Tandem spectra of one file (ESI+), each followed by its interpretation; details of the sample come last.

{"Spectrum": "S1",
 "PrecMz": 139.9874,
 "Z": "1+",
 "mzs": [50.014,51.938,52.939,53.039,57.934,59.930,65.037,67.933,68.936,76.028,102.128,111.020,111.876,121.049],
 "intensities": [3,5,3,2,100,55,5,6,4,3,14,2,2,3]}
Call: Likely inorganic or metal-containing ion. Retention time: 16.8 min.

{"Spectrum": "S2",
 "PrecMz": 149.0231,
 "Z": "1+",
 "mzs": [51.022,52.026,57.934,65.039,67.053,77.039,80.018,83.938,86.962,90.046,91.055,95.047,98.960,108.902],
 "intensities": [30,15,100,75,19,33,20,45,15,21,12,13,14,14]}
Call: Tentative composition C8H5O3+. Much of the strong signal is not assigned to this ion. Retention time: 16.8 min.

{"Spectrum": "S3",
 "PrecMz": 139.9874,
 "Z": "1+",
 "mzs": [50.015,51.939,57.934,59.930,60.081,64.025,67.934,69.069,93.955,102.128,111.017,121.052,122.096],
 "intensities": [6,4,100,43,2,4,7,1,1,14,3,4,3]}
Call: Likely inorganic or metal-containing ion. Retention time: 16.9 min.

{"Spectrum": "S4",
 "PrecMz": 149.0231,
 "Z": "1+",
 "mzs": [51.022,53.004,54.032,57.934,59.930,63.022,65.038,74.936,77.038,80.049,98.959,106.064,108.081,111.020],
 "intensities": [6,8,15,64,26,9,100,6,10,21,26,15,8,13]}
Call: Tentative composition C8H5O3+. Much of the strong signal is not assigned to this ion. Retention time: 16.9 min.

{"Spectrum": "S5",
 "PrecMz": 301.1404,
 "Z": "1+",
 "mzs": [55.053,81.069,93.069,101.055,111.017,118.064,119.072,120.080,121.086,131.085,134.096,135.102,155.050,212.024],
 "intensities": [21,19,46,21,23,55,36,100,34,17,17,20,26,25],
 "assignment": ["C4H7+","C6H9+","","","","C8H8N+","","C8H10N+","","C10H11+","C9H12N+","","",""]}
Call: Tentative composition C14H17N6O2+. Retention time: 16.9 min.

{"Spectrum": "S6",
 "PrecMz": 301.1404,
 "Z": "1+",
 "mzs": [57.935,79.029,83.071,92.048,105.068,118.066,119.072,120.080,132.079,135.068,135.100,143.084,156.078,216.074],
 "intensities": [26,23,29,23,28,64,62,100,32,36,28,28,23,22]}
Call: Tentative composition C14H17N6O2+. Retention time: 17.0 min.

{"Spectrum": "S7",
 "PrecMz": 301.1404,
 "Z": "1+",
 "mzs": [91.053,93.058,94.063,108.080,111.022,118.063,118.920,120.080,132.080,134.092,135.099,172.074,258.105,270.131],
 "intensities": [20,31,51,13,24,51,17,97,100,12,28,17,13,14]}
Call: Small ions: 120.080 C8H10N+, 108.080 C7H10N+, 91.053 C7H7+. Often a marker: 120.080 (phenylalanine immonium), 91.053 (benzyl or tropylium); isomers are possible. Retention time: 17.0 min.

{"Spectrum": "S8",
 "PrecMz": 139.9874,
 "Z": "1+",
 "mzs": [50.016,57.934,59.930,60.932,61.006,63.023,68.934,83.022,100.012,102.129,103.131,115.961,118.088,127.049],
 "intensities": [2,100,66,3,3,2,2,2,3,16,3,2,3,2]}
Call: Likely inorganic or metal-containing ion. Retention time: 17.1 min.

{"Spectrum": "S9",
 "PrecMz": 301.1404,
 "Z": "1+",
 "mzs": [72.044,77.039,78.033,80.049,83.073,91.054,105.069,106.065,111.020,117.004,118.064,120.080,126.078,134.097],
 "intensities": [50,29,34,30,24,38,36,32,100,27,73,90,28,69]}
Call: Small ions: 134.097 C9H12N+, 118.064 C8H8N+, 106.065 C7H8N+, 91.054 C7H7+, 80.049 C5H6N+, 77.039 C6H5+, 72.044 C3H6NO+. Often a marker: 91.054 (benzyl or tropylium); isomers are possible. Retention time: 17.1 min.

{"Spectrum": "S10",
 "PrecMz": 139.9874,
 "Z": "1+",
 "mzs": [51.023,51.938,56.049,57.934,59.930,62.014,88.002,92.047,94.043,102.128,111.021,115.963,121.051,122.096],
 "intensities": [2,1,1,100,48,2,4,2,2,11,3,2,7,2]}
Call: Likely inorganic or metal-containing ion. Retention time: 17.1 min.

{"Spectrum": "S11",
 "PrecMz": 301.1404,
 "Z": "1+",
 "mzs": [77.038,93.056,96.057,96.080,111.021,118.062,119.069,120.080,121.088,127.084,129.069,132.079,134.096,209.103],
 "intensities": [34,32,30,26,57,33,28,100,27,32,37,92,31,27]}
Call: Small ions: 134.096 C9H12N+, 120.080 C8H10N+, 96.080 C6H10N+, 77.038 C6H5+. Often a marker: 120.080 (phenylalanine immonium); isomers are possible. Retention time: 17.1 min.

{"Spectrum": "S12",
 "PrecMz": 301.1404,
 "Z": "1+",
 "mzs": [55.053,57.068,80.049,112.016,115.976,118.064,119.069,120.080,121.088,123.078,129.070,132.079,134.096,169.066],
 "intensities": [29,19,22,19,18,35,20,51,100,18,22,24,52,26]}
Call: Small ions: 134.096 C9H12N+, 129.070 C10H9+, 120.080 C8H10N+, 80.049 C5H6N+, 55.053 C4H7+. Often a marker: 120.080 (phenylalanine immonium); isomers are possible. Retention time: 17.2 min.

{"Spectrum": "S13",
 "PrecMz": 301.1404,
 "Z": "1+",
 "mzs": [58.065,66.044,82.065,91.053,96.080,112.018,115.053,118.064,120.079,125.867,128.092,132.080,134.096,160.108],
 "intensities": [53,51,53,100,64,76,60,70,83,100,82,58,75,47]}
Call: Small ions: 134.096 C9H12N+, 118.064 C8H8N+, 96.080 C6H10N+, 82.065 C5H8N+, 58.065 C3H8N+. Retention time: 17.2 min.

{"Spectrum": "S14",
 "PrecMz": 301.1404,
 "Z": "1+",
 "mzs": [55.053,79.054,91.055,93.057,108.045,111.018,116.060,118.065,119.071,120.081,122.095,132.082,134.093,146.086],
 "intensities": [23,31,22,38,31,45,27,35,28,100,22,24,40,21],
 "assignment": ["C4H7+","C6H7+","","C6H7N+•","C6H6NO+","C4H3N2O2+","","C8H8N+","","C8H10N+","","","",""]}
Call: Tentative composition C14H17N6O2+. Retention time: 17.3 min.

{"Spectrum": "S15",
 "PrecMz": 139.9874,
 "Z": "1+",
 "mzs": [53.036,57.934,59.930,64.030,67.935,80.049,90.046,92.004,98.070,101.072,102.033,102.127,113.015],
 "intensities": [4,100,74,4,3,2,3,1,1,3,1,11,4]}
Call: Likely inorganic or metal-containing ion. Retention time: 17.3 min.

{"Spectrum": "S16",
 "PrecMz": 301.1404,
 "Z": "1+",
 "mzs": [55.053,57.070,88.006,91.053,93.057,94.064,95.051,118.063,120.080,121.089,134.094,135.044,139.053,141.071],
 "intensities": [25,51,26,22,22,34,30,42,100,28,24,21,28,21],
 "assignment": ["","C4H9+","","C7H7+","C6H7N+•","","","","C8H10N+","C8H11N+•","","C8H7O2+","",""]}
Call: Tentative composition C14H17N6O2+. Retention time: 17.3 min.

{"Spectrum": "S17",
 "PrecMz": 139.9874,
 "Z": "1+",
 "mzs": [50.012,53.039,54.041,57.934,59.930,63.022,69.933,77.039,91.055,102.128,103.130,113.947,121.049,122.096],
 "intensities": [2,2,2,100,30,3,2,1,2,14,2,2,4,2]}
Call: Likely inorganic or metal-containing ion. Retention time: 17.4 min.

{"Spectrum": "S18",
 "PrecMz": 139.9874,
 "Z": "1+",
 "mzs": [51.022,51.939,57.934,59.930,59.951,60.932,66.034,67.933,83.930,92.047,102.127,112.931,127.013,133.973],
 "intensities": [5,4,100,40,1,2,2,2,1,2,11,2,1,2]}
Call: Likely inorganic or metal-containing ion. Retention time: 17.4 min.

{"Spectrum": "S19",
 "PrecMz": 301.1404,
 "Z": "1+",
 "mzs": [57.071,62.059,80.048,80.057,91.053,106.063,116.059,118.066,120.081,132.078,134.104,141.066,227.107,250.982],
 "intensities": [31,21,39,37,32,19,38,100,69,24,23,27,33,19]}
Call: Tentative composition C14H17N6O2+. Retention time: 17.4 min.

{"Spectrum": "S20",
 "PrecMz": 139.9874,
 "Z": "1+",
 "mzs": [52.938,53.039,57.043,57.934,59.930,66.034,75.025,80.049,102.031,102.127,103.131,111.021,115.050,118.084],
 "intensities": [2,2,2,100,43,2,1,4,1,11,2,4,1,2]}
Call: Likely inorganic or metal-containing ion. Retention time: 17.5 min.

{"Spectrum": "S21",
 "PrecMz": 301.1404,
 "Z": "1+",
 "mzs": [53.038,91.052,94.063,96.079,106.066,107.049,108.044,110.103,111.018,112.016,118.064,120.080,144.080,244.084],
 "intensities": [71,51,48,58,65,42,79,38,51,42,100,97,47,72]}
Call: Tentative composition C14H17N6O2+. Retention time: 17.5 min.

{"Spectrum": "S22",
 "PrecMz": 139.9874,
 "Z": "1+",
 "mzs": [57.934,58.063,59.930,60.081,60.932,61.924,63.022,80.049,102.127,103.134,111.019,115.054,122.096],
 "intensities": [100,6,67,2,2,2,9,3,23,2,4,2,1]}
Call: Likely inorganic or metal-containing ion. Retention time: 17.6 min.

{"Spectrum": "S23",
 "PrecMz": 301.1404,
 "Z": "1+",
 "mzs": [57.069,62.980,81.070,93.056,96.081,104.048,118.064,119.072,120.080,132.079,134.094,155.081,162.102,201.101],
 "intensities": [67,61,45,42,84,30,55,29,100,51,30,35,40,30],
 "assignment": ["C4H9+","","C6H9+","","C6H10N+","","C8H8N+","","C8H10N+","","","C7H11N2O2+","C9H12N3+",""]}
Call: Tentative composition C14H17N6O2+. Retention time: 17.6 min.
Candidates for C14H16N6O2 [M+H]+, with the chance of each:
CCN(c1ccccc1)c1nc2nonc2nc1NCCO: 0.15
none of these: 0.85

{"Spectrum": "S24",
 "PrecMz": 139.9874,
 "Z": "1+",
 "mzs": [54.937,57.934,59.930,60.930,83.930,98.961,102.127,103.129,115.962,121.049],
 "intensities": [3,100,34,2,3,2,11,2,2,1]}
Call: Likely inorganic or metal-containing ion. Retention time: 17.6 min.

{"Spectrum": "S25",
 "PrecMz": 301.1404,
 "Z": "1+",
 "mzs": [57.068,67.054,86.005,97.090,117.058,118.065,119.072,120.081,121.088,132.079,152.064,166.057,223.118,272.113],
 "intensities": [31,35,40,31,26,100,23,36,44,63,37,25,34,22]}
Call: Small ions: 120.081 C8H10N+, 118.065 C8H8N+, 67.054 C5H7+. Often a marker: 120.081 (phenylalanine immonium); isomers are possible. Retention time: 17.6 min.

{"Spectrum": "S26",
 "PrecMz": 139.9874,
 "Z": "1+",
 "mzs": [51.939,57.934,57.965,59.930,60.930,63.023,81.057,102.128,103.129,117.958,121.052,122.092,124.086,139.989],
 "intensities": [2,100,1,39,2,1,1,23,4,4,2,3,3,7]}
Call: Likely inorganic or metal-containing ion. Retention time: 17.7 min.

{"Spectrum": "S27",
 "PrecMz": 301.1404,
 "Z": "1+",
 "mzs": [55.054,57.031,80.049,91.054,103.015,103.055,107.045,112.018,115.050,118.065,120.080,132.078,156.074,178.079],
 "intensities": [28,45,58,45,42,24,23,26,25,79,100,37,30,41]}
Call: Tentative composition C14H17N6O2+. Retention time: 17.7 min.

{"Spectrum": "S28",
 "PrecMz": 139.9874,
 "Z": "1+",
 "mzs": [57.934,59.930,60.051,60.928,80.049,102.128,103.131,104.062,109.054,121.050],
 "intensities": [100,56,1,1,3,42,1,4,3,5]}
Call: Likely inorganic or metal-containing ion. Retention time: 17.7 min.

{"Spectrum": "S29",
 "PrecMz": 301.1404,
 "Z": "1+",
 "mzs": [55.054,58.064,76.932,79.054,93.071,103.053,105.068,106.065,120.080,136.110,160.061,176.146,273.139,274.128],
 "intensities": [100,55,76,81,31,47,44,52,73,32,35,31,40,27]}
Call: Precursor loses HCN to 274.128. Small ions: 120.080 C8H10N+, 106.065 C7H8N+, 79.054 C6H7+, 55.054 C4H7+. Often a marker: 120.080 (phenylalanine immonium); isomers are possible. Retention time: 17.7 min.

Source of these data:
Listed for the study as a whole: bacterial community associated with wheatgrass, Agropyron cristatum
Acquired on: Agilent iFunnel 6550 Q-ToF LC/MS System
Study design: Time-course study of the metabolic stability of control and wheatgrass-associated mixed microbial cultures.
Material: mixed microbial culture
Title: Metabolic output from Wheatgrass Mixed Microbial Culture
Tags: stability, MMC
Repository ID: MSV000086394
